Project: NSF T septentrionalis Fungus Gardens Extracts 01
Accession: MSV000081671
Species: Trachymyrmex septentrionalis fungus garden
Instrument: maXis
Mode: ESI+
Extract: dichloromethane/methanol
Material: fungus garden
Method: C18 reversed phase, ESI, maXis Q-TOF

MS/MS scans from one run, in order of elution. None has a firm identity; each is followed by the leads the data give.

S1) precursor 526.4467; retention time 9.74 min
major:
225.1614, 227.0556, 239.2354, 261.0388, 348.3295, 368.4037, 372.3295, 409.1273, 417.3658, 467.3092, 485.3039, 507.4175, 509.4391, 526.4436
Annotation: Ion formula probably C31H60NO5+. This scan alone may not settle the call.

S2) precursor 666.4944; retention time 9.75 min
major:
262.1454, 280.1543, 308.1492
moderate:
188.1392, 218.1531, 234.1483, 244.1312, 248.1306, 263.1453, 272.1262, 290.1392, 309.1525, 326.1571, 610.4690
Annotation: Ion formula probably C38H68NO8+. Another ion of the same compound would help confirm this. Confidence 0.75.
Peaks: 610.4690 = C35H64NO7+; 308.1492 = C16H22NO5+; 290.1392 = C16H20NO4+; 280.1543 = C15H22NO4+; 272.1262 = C13H20O6+•; 234.1483 = C14H20NO2+; 218.1531 = C14H20NO+

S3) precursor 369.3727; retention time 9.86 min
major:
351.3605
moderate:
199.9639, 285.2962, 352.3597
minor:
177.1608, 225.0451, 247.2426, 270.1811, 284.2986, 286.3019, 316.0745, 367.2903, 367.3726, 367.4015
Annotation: Ion formula probably C24H49O2+. Confidence 0.81.
Peaks: 351.3605 = C24H47O+
